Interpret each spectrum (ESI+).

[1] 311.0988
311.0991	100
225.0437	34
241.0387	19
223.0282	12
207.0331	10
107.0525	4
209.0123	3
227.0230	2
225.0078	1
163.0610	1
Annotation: Likely siloxane background ion. Elutes at 8.2 min.

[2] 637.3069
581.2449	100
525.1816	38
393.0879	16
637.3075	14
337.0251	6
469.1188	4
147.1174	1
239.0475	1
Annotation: Losses from the precursor: C4H8 to 581.2449. Candidate ion formulas, none certain: C29H49O15+ 0.49. Elutes at 8.2 min.

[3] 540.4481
133.0864	100
327.2026	31	C14H31O8+
177.1127	28
283.1759	7	C12H27O7+
239.1498	6	C10H23O6+
221.1390	4
195.1232	3
131.0708	1
151.0970	1
Annotation: [M+NH4]+ of C28H58O8; a weak lead is CCCCCCCCCCCCCCOCCOCCOCCOCCOCCOCCOCCO or something close to it. Elutes at 8.2 min.
Possible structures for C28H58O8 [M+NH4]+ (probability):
CCCCCCCCCCCCCCOCCOCCOCCOCCOCCOCCOCCO, p=51%
CCCCCCCCCCCCC(C)OCCOCCOCCOCCOCCOCCOCCO (in silico), p=3%
none of these, p=46%

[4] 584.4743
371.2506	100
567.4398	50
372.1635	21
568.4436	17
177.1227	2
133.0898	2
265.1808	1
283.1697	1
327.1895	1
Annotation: Ion formula probably C30H66NO9+. This scan alone may not settle the call. Elutes at 8.2 min.

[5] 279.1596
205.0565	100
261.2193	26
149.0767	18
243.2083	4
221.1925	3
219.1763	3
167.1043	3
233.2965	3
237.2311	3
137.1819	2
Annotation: The ion is C16H23O4+. This scan alone may not settle the call. Much of the strong signal is not assigned to this ion. Elutes at 8.5 min.

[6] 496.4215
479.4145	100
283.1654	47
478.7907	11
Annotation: The ion is C26H58NO7+. This scan alone may not settle the call. Elutes at 8.5 min.

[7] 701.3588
401.2101	100	C20H34O6P+
245.0946	37
241.0634	21
189.0317	14	C7H10O4P+
301.1571	3
345.1472	2
371.1994	2
297.1261	2
701.3586	1	C35H59O10P2+ (precursor)
315.1366	1
Annotation: Ion formula probably C35H59O10P2+. Elutes at 8.6 min.

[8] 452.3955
133.0864	100
239.1498	83	C10H23O6+
177.1127	18
195.1234	11	C8H19O5+
151.0970	10	C6H15O4+
103.0755	8	C5H11O2+
253.1656	6	C11H25O6+
147.1022	4
Annotation: C24H54NO6+; most likely C24H50O6 as [M+NH4]+. No structure assigned. Elutes at 8.6 min.
Possible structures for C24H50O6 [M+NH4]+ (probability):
CCCCCCCCCCCCCCOCCOCCOCCOCCOCCO, p=30%
CCCCCCCCCCCCC(C)OCCOCCOCCOCCOCCO (in silico), p=5%
none of these, p=65%

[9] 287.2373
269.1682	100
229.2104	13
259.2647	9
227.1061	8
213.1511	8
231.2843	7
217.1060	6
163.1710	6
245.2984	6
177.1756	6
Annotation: Ion formula probably C20H31O+. This scan alone may not settle the call. Elutes at 8.7 min.

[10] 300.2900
300.2906	100	C18H38NO2+ (precursor)
283.2642	46	C18H35O2+ (NH3 lost)
282.2804	11	C18H36NO+ (H2O lost)
239.2378	6	C16H31O+ (C2H7NO lost)
95.0856	4	C7H11+
109.1015	3	C8H13+
123.1172	2	C9H15+
284.2677	2
97.1013	1
137.1330	1
Annotation: Likely Palmitoylethanolamide, CCCCCCCCCCCCCCCC(=O)NCCO or a close isomer (C18H37NO2, [M+H]+). Class: Organonitrogen compounds. Elutes at 8.7 min.
Possible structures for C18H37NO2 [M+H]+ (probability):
Palmitoylethanolamide, CCCCCCCCCCCCCCCC(=O)NCCO, p=74%
2-aminoethyl hexadecanoate, CCCCCCCCCCCCCCCC(=O)OCCN, p=4%
none of these, p=22%

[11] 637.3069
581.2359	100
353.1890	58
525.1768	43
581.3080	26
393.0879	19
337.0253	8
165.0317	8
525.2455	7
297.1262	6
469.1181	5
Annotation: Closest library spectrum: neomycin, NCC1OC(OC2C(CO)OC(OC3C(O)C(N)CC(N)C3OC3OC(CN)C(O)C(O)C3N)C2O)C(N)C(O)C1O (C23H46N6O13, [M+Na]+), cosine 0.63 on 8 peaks; too weak to name it. Elutes at 9.0 min.

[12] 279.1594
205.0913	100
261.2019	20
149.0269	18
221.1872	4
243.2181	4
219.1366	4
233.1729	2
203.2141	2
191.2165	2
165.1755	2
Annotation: The ion is C16H23O4+. Much of the strong signal is not assigned to this ion. Elutes at 9.2 min.

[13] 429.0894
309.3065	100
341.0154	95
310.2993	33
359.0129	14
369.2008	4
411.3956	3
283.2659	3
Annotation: Likely siloxane background ion. Elutes at 9.4 min.

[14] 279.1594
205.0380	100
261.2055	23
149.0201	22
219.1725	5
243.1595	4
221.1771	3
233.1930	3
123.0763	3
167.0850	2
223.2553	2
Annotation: The ion is C16H23O4+. This scan alone may not settle the call. Much of the strong signal is not assigned to this ion. Elutes at 9.5 min.

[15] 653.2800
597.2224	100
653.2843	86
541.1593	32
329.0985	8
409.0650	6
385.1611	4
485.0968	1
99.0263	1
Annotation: Candidate ion formulas, none certain: C36H40F3N2O6+ 0.29. Elutes at 9.6 min.

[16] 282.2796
282.2800	100	C18H36NO+ (precursor)
247.2428	26	C18H31+ (H2O + NH3 lost)
265.2534	24	C18H33O+ (NH3 lost)
97.1012	9	C7H13+
114.0916	8	C6H12NO+
135.1172	8	C10H15+
149.1330	8	C11H17+
111.1169	7	C8H15+
95.0855	6	C7H11+
121.1015	6	C9H13+
Annotation: A weak lead: FA 18:1 amide, C18H35NO, [M+H]+. Elutes at 9.6 min.

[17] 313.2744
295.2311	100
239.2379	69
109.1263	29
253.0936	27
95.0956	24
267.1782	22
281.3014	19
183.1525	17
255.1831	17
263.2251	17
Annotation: Ion formula probably C19H37O3+. This scan alone may not settle the call. Elutes at 9.6 min.

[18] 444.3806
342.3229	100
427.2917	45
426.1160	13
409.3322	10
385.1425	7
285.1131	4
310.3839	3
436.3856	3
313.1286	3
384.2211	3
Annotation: Ion formula probably C24H50N3O4+. This scan alone may not settle the call. Elutes at 9.6 min.

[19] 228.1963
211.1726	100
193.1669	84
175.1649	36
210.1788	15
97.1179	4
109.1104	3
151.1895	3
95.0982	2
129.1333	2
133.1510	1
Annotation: The ion is C13H26NO2+. This scan alone may not settle the call. Much of the strong signal is not assigned to this ion. Elutes at 9.6 min.

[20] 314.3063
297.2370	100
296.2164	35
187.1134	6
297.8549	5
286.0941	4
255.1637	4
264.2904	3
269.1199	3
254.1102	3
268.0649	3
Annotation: Ion formula probably C19H40NO2+. Much of the strong signal is not assigned to this ion. Elutes at 9.8 min.

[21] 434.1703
385.1163	100	C21H19F2N2OS+ (CH7NO lost)
417.0618	39
237.0868	25
415.4737	2
Annotation: [M+H]+ of C22H25F2N3O2S, probably Lubeluzole, CN(c1nc2ccccc2s1)C1CCN(CC(O)COc2ccc(F)c(F)c2)CC1. This scan alone may not settle the call. Elutes at 10.0 min.
Possible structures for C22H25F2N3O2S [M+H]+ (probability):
Lubeluzole, CN(c1nc2ccccc2s1)C1CCN(CC(O)COc2ccc(F)c(F)c2)CC1, p=84%
none of these, p=16%

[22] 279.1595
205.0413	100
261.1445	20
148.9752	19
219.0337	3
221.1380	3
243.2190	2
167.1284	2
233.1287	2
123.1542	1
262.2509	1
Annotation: The ion is C16H23O4+. This scan alone may not settle the call. Much of the strong signal is not assigned to this ion. Elutes at 10.2 min.

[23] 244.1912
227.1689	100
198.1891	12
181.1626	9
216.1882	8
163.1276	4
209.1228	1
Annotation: Ion formula probably C13H26NO3+. This scan alone may not settle the call. Much of the strong signal is not assigned to this ion. Elutes at 10.2 min.

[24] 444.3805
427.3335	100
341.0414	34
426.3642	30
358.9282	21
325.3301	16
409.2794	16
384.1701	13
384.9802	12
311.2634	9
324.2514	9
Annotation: Likely siloxane background ion. This scan alone may not settle the call. Elutes at 10.3 min.

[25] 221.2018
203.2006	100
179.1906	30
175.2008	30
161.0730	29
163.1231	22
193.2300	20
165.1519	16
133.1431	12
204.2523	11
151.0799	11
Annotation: Ion formula probably C14H25N2+. This scan alone may not settle the call. Elutes at 10.3 min.

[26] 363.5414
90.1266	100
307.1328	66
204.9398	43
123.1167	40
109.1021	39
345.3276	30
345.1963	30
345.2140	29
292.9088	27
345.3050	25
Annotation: Small ions: 123.1167 C9H15+, 109.1021 C8H13+. Elutes at 10.4 min.

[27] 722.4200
532.3001	100	C31H43NNaO5+
705.6426	9
533.3005	9
213.1163	4
704.8283	3
662.1797	3
Annotation: Ion formula probably C42H57N3NaO6+. This scan alone may not settle the call. Elutes at 10.6 min.
Possible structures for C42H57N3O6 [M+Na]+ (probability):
Antioxidant TH-1790, Cc1cc(C(C)(C)C)c(O)c(C)c1Cn1c(=O)n(Cc2c(C)cc(C(C)(C)C)c(O)c2C)c(=O)n(Cc2c(C)cc(C(C)(C)C)c(O)c2C)c1=O, p=30%
none of these, p=70%

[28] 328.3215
328.3223	100	C20H42NO2+ (precursor)
311.2955	94	C20H39O2+ (NH3 lost)
310.3115	30	C20H40NO+ (H2O lost)
95.0856	11	C7H11+
109.1014	8	C8H13+
97.1012	6	C7H13+
267.2690	6	C18H35O+ (C2H7NO lost)
123.1171	5	C9H15+
111.1171	3
137.1331	3
Annotation: Likely NAE 18:0, CCCCCCCCCCCCCCCCCC(=O)NCCO or a close isomer (C20H41NO2, [M+H]+). Elutes at 10.7 min.
Possible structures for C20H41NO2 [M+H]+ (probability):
NAE 18:0, CCCCCCCCCCCCCCCCCC(=O)NCCO, p=70%
none of these, p=30%

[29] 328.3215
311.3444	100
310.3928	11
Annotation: Ion formula probably C20H42NO2+. This scan alone may not settle the call. Much of the strong signal is not assigned to this ion. Elutes at 10.7 min.

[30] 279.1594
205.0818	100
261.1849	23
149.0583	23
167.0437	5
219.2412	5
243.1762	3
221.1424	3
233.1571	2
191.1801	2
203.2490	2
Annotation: Ion formula probably C16H23O4+. Much of the strong signal is not assigned to this ion. Elutes at 10.8 min.

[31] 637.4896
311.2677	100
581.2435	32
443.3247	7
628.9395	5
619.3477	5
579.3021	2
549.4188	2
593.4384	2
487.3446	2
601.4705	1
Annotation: The ion is C34H69O10+. This scan alone may not settle the call. Much of the strong signal is not assigned to this ion. Elutes at 10.8 min.

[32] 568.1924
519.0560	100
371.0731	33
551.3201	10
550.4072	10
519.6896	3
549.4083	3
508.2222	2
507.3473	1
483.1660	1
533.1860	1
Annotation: Likely siloxane background ion. This scan alone may not settle the call. Elutes at 11.0 min.

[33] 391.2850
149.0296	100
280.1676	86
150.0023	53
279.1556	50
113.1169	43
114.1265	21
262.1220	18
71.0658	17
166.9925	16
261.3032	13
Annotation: Ion formula probably C24H39O4+. Much of the strong signal is not assigned to this ion. Elutes at 11.2 min.

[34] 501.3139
389.1888	100	C22H30O4P+
445.2516	38	C26H38O4P+ (C4H8 lost)
333.1260	9	C18H22O4P+
501.3189	8	C30H46O4P+ (precursor)
Annotation: C30H46O4P+; most likely C30H45O4P as [M+H]+. No structure assigned. Elutes at 11.3 min.
Possible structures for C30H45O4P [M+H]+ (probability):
CC1c2cc(C(C)(C)C)cc(C(C)(C)C)c2OP(=O)(O)Oc2c1cc(C(C)(C)C)cc2C(C)(C)C, p=22%
Cc1c(C(C)(C)C)cc(C(C)(C)C)c2c1-c1c(C)c(C(C)(C)C)cc(C(C)(C)C)c1OP(=O)(O)O2, p=6%
CC(C)(C)c1cc2c(c(C(C)(C)C)c1)OP(=O)(O)Oc1c(cc(C(C)(C)C)cc1C(C)(C)C)CC2, p=4%
none of these, p=68%

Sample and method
Mass spectrometer: LTQ Velos ETD
This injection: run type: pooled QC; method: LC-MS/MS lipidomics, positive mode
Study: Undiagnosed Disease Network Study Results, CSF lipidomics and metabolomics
